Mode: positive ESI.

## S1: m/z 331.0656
125.0636,11% | 136.1164,12% | 154.9831,12%
171.9857,16% | 172.8638,11% | 179.0142,17%
181.0946,12% | 193.0240,11% | 219.0430,23%
223.0382,11% | 225.0628,14% C13H9N2O2+ | 227.0316,14%
237.0539,33% | 238.0556,20% | 239.0955,11% C15H12FN2+ (C2HClO2 lost)
241.0103,13% | 243.0683,16% | 245.0633,11%
250.1385,11% | 251.0807,48% C15H11N2O2+ (C2H2ClF lost) | 252.0809,16% C16H11FNO+ (CH2ClNO lost)
255.0599,42% | 257.0760,11% | 263.0744,14%
267.0429,29% | 273.0724,25% | 283.0185,30%
285.0550,72% | 287.0604,11% | 301.0323,25%
302.0318,17% | 303.0307,13% C15H9ClFN2O2+ (C2H4 lost) | 303.0666,45% C16H13ClFN2O+ (CO lost)
313.0502,33% C17H11ClFN2O+ (H2O lost) | 329.0262,32% | 331.0627,100% C17H13ClFN2O2+ (precursor)
Tentative composition C17H13ClFN2O2+. Retention time: 2.7 min.
Structure candidates for C17H12ClFN2O2 [M+H]+, most likely first: 0.19 Pirazolac, O=C(O)Cc1nn(-c2ccc(F)cc2)cc1-c1ccc(Cl)cc1 | 0.81 something else

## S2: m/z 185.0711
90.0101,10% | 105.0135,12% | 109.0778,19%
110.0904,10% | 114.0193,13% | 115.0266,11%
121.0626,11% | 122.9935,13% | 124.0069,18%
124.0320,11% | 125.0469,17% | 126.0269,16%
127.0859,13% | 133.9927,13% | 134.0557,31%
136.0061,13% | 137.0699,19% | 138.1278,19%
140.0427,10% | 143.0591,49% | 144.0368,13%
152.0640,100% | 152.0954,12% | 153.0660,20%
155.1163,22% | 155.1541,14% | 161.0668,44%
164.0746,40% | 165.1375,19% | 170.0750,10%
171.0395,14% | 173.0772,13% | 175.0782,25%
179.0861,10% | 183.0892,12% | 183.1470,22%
Mass differences fit C2H2O to 143.0591. Small ions: 114.0193 C4H4NO3+. No formula scored well. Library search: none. Retention time: 3.1 min.

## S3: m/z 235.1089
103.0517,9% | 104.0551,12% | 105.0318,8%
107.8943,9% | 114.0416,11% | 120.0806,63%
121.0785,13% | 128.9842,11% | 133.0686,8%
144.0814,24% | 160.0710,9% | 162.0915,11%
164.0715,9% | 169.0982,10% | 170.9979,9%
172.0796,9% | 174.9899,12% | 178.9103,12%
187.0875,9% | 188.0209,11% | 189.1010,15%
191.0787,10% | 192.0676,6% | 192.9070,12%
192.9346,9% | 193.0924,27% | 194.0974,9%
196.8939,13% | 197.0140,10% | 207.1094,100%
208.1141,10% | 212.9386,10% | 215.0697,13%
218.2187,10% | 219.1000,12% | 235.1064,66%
Tentative composition C12H15N2O3+. Much of the strong signal is not assigned to this ion. Retention time: 1.4 min.

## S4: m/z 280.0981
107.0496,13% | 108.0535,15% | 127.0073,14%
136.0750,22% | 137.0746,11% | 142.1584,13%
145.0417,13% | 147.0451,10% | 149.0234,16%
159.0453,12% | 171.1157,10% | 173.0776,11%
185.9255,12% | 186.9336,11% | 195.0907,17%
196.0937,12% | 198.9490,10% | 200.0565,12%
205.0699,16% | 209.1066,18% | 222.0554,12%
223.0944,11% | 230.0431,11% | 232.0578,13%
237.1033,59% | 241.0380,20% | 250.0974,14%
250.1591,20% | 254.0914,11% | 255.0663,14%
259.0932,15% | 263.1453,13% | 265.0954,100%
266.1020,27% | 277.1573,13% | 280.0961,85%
No formula scored well. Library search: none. Retention time: 3.1 min.

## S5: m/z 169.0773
84.9605,1% | 103.0549,1% C8H7+ (C3H2N2 lost) | 115.0053,1%
115.0536,17% C9H7+ (C2H2N2 lost) | 116.0571,2% | 128.0481,1% C9H6N+ (C2H3N lost)
138.0456,1% | 140.0488,2% C10H6N+ (CH3N lost) | 141.0547,3%
142.0650,5% C10H8N+ (HCN lost) | 143.0668,1% | 144.0321,1%
167.0985,1% | 169.0761,100% C11H9N2+ (precursor)
Tentatively Norharman, c1ccc2c(c1)[nH]c1cnccc12 (C11H8N2, [M+H]+). This scan alone may not settle the call. Retention time: 3.0 min.
Structure candidates for C11H8N2 [M+H]+, most likely first: 0.55 Norharman, c1ccc2c(c1)[nH]c1cnccc12 | 0.04 5-Carboline, c1ccc2c(c1)[nH]c1ccncc12 | 0.41 something else

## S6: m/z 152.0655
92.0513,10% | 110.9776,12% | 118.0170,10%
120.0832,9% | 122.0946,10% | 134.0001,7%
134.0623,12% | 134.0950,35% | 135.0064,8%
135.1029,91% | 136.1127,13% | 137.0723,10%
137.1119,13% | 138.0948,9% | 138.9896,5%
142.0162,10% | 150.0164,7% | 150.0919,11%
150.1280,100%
No formula scored well. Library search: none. Retention time: 3.3 min.

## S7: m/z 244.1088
123.1193,7% | 130.0648,100% C9H8N+ | 131.0662,17%
132.0079,6% | 132.9654,5% | 136.0072,8%
140.0710,8% C7H10NO2+ | 146.0550,5% | 167.9151,5%
171.9126,6% | 180.9526,6% | 181.1293,4%
197.1342,5% | 198.1386,7% | 212.0741,5%
216.1130,6% C12H14N3O+ (CO lost) | 216.2271,4% | 220.1457,7%
222.0603,7% | 222.1315,7% | 222.9242,6%
244.1070,25% C13H14N3O2+ (precursor)
Tentative composition C13H14N3O2+. This scan alone may not settle the call. Retention time: 2.3 min.

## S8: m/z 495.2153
123.1127,14% | 126.9850,13% | 146.9704,17%
206.0231,14% | 209.0046,15% | 211.0206,14%
226.9897,14% | 234.1911,13% | 235.0724,28%
239.0432,13% C13H7N2O3+ | 253.0821,26% C11H13N2O5+ | 254.0853,14%
271.0797,56% C12H15O7+ | 281.0804,45% C17H13O4+ | 282.0974,14% C13H16NO6+
283.0391,13% | 289.0544,13% | 289.1049,24%
297.0482,25% C15H9N2O5+ | 299.0887,100% | 300.0921,43%
301.0753,13% | 307.1051,15% C18H15N2O3+ | 315.0654,75%
316.0688,19% | 317.0614,17% C16H13O7+ | 317.0990,54%
338.1090,20% | 366.1080,16% | 436.1659,14%
465.1785,69% | 466.1831,18% | 477.1999,72% C27H29N2O6+ (H2O lost)
478.1939,33% | 493.1716,31% | 495.2123,50% C27H31N2O7+ (precursor)
Tentative composition C27H31N2O7+. Retention time: 2.0 min.
Structure candidates for C27H27NO7 [M+NH4]+, most likely first: 0.10 CCN(Cc1cc(C(=O)O)ccc1-c1cc(CC(=O)O)ccc1OC)C(=O)OCc1ccccc1 | 0.90 something else

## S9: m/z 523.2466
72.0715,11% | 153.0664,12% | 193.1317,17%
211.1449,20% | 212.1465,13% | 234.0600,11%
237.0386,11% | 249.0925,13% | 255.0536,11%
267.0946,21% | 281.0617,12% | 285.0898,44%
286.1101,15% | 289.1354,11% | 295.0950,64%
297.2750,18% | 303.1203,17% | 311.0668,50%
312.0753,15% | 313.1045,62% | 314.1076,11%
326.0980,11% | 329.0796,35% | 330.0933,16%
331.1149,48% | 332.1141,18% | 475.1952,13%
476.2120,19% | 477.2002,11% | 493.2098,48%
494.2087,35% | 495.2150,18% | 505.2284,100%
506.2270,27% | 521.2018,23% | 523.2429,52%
Mass differences fit H2O to 505.2284, C2H4 to 495.2150, C2H6O to 477.2002. No formula scored well. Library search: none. Retention time: 3.1 min.

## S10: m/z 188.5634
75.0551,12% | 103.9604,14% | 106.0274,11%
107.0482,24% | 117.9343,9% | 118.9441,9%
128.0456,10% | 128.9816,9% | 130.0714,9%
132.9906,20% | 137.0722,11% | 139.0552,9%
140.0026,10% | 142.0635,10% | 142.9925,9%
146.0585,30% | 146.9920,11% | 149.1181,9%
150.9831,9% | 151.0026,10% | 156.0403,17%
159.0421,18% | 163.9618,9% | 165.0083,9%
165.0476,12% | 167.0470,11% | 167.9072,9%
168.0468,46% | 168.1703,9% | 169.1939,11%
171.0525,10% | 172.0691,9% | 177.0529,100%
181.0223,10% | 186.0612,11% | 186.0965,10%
No formula scored well. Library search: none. Retention time: 2.1 min.

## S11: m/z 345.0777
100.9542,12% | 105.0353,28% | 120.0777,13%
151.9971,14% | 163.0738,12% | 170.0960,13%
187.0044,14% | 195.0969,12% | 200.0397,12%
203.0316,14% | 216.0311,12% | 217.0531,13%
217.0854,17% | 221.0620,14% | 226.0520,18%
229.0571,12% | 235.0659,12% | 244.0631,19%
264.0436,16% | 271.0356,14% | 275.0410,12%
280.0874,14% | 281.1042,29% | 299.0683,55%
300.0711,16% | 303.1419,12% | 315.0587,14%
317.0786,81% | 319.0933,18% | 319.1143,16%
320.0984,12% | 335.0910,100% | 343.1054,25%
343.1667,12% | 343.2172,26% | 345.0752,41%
Mass differences fit CO to 317.0786, CH2O2 to 299.0683, C5H7NO3 to 216.0311. No formula scored well. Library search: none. Retention time: 3.1 min.

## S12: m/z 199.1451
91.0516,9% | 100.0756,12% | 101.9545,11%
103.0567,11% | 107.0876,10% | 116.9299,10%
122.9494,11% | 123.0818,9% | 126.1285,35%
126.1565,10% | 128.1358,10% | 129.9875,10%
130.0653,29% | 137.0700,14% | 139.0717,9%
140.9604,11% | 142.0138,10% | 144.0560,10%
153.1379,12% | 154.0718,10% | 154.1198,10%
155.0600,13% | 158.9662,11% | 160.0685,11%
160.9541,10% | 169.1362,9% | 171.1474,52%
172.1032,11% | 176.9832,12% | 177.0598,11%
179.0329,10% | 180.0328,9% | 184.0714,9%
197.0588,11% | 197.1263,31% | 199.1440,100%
Tentative composition C10H19N2O2+. Retention time: 3.2 min.

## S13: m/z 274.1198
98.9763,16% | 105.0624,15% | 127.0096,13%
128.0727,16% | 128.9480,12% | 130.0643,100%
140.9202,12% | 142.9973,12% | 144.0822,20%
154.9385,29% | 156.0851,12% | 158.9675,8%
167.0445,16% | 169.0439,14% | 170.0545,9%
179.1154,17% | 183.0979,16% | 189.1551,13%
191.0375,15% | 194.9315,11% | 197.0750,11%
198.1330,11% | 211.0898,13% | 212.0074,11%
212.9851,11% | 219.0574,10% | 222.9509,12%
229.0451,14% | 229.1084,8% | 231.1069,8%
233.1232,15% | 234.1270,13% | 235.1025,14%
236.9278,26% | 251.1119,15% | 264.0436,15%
Candidate ion formulas, none certain: C14H16N3O3+ (40% of fragment height). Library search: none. Retention time: 2.2 min.

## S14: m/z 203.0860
82.0291,5% C4H4NO+ | 99.0536,9% C4H7N2O+ | 109.0738,6%
114.9541,4% | 118.0646,12% C8H8N+ (H7NO2S lost) | 125.0681,7%
127.0483,12% C5H7N2O2+ (C3H8S lost) | 127.0873,7% C6H11N2O+ (C2H4OS lost) | 128.9504,6%
130.0578,5% | 132.0834,7% C6H14NS+ (C2HNO2 lost) | 133.0366,6%
140.1016,8% | 142.0209,6% | 143.0712,6%
144.0858,5% | 145.0382,7% | 146.0358,8%
146.0608,27% | 148.0000,5% | 149.0381,7% C4H9N2O2S+ (C4H6 lost)
151.0454,9% | 155.0806,100% C7H11N2O2+ (CH4S lost) | 156.0819,12%
160.0331,7% | 160.0686,6% | 169.0388,6%
170.0182,5% | 170.0530,5% | 173.1255,5%
178.9690,5% | 183.9985,6% | 186.0749,6%
187.0508,7% | 188.0720,25% | 189.0731,6%
C8H15N2O2S+; most likely C8H14N2O2S as [M+H]+. No structure assigned. This scan alone may not settle the call. Retention time: 1.3 min.

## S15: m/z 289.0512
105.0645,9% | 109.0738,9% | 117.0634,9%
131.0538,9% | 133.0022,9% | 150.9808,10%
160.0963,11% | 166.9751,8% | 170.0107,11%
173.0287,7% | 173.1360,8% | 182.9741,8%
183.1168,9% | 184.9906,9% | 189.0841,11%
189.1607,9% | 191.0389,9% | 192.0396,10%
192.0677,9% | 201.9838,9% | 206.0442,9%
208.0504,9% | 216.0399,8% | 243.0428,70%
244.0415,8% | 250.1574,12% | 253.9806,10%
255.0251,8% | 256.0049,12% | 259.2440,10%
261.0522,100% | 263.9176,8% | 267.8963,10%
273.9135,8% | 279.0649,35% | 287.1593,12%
Mass differences fit CO to 261.0522, CH2O2 to 243.0428. No formula scored well. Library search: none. Retention time: 1.8 min.

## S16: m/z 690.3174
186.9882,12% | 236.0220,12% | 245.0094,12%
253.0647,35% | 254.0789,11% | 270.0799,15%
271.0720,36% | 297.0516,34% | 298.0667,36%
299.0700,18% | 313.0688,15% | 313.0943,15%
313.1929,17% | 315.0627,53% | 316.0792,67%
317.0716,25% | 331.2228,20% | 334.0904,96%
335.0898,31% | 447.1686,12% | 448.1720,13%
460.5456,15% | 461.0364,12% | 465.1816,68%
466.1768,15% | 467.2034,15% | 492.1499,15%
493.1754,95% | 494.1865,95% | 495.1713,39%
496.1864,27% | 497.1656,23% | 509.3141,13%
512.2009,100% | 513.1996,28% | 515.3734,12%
Candidate ion formulas, none certain: C35H48NO13+ (96% of fragment height). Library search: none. Retention time: 2.0 min.

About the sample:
Organism: Streptococcus infantis
MS platform: maXis
Material: biofilm extract
Title: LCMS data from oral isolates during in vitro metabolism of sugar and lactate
Keywords: oral bacteria
